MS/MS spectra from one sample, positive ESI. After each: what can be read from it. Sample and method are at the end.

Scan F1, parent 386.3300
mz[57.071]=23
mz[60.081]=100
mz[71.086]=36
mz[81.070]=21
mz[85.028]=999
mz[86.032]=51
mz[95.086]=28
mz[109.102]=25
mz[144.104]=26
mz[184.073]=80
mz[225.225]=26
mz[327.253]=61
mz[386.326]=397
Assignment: Fragments with one fitting formula: 85.028 C4H5O2+, 60.081 C3H10N+. Commonly read as 85.028 (the acylcarnitine marker), though other structures fit. Retention time: 5.0 min.

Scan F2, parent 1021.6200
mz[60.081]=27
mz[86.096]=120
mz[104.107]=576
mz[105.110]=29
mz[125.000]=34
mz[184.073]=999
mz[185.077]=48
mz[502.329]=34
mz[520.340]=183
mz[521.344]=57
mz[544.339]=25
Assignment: Fragments with one fitting formula: 104.107 C5H14NO+, 86.096 C5H12N+. Commonly read as 104.107 (choline), though other structures fit. Retention time: 5.0 min.

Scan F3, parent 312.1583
mz[69.070]=139 = C5H9+
mz[84.081]=65 = C5H10N+ tetrahydropyridinium (piperidine type)
mz[86.096]=91 = C5H12N+ (*N1CCCCC1)
mz[112.076]=518 = C6H10NO+ (*C(=O)N1CCCCC1)
mz[113.079]=39
mz[131.049]=72 = C9H7O+ loss of C10H15NO2
mz[141.070]=167 = C11H9+ loss of C8H13NO3
mz[161.060]=63 = C10H9O2+ loss of C9H13NO
mz[164.107]=54 = C10H14NO+ (*C=CC=CC(=O)N1CCCCC1)
mz[169.065]=488 = C12H9O+ loss of C7H13NO2
mz[170.068]=73
mz[197.060]=187 = C13H9O2+ loss of C6H13NO
mz[198.063]=29
mz[199.076]=195 = C13H11O2+ (*C=CC=CC=Cc1ccc2c(c1)OCO2)
mz[200.079]=31
mz[227.070]=999 = C14H11O3+ (*C(=O)C=CC=CC=Cc1ccc2c(c1)OCO2)
mz[228.073]=193
mz[312.158]=221 = C19H22NO3+ precursor
Assignment: Likely Piperettine, O=C(C=CC=CC=Cc1ccc2c(c1)OCO2)N1CCCCC1 (C19H21NO3, [M+H]+). Retention time: 4.9 min.
Ranked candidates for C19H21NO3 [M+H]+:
  Piperettine, O=C(C=CC=CC=Cc1ccc2c(c1)OCO2)N1CCCCC1: 0.72
  something else: 0.28

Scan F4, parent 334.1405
mz[55.055]=14 = C4H7+
mz[57.071]=18 = C4H9+
mz[69.045]=15
mz[69.070]=14 = C5H9+
mz[71.086]=12 = C5H11+
mz[81.071]=41 = C6H9+
mz[83.086]=12 = C6H11+
mz[93.071]=15 = C7H9+
mz[95.086]=43 = C7H11+
mz[107.086]=15 = C8H11+
mz[109.102]=21 = C8H13+
mz[133.103]=12
mz[149.062]=46
mz[150.065]=52
mz[165.093]=96
mz[203.108]=22
mz[301.181]=12
mz[334.141]=999 = C19H21NNaO3+ precursor
Assignment: Ion formula probably C19H21NNaO3+. Another ion of the same compound would help confirm this. Retention time: 4.9 min.

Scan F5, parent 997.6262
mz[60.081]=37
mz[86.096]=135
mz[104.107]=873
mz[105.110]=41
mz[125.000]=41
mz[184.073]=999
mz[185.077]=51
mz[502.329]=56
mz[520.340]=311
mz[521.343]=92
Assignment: Fragments with one fitting formula: 104.107 C5H14NO+, 86.096 C5H12N+. Commonly read as 104.107 (choline), though other structures fit. Retention time: 5.0 min.

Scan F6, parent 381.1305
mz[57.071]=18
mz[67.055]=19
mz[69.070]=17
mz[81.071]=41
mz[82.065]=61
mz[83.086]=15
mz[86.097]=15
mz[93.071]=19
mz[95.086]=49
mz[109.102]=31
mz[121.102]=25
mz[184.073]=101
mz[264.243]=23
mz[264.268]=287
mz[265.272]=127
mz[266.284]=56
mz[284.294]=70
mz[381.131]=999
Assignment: Fragments with one fitting formula: 121.102 C9H13+, 109.102 C8H13+, 95.086 C7H11+, 93.071 C7H9+, 86.097 C5H12N+, 83.086 C6H11+, 82.065 C5H8N+, 81.071 C6H9+, 69.070 C5H9+, 67.055 C5H7+, 57.071 C4H9+. Retention time: 4.9 min.

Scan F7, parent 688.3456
mz[67.055]=295 = C5H7+
mz[79.054]=339 = C6H7+
mz[81.070]=291 = C6H9+
mz[86.097]=226 = C5H12N+
mz[91.054]=351 = C7H7+
mz[93.070]=356 = C7H9+
mz[104.107]=263 = C5H14NO+
mz[122.060]=999 = C7H8NO+
mz[140.071]=621 = C7H10NO2+
mz[152.071]=455 = C8H10NO2+
mz[170.082]=266 = C8H12NO3+
mz[184.073]=959 = C5H15NO4P+
mz[188.092]=921 = C8H14NO4+
mz[220.037]=489 = C7H11NO5P+
mz[385.273]=885
mz[386.277]=332
mz[586.289]=258
mz[604.305]=268 = C32H47NO8P+ loss of CH8O4
Assignment: Tentatively CCC=CCC=CCC=CCC=CCC=CCC=CCCC(=O)OC(CO)COP(=O)(O)OCCNCC1(O)OCC(O)C(O)C1O or a related isomer (C33H54NO12P, [M+H]+). This scan alone may not settle the call. Retention time: 5.0 min.
Ranked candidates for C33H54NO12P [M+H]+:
  CCC=CCC=CCC=CCC=CCC=CCC=CCCC(=O)OCC(O)COP(=O)(O)OCCNCC1(O)OCC(O)C(O)C1O: 0.26
  CCC=CCC=CCC=CCC=CCC=CCC=CCCC(=O)OC(CO)COP(=O)(O)OCCNCC1(O)OCC(O)C(O)C1O: 0.21
  something else: 0.53

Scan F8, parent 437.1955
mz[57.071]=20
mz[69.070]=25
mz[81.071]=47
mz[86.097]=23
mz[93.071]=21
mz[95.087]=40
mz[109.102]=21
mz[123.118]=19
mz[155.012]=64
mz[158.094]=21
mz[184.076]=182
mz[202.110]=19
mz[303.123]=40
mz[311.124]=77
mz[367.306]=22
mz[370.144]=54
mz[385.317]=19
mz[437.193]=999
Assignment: Fragments with one fitting formula: 123.118 C9H15+, 109.102 C8H13+, 95.087 C7H11+, 93.071 C7H9+, 86.097 C5H12N+, 81.071 C6H9+, 69.070 C5H9+, 57.071 C4H9+. Retention time: 5.0 min.

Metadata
Sample origin: Homo sapiens
MS platform: Q Exactive
Study design: Untargeted metabolomics of human plasma and stool samples to study the effect of sleep and circadian disruption. Runs include plasma and stool samples plus solvent blanks, methanol QC and standard mix runs.
Preparation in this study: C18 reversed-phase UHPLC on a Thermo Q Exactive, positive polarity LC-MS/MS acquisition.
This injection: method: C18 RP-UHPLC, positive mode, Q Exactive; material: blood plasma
Title: ONR HumanStudy
Accession: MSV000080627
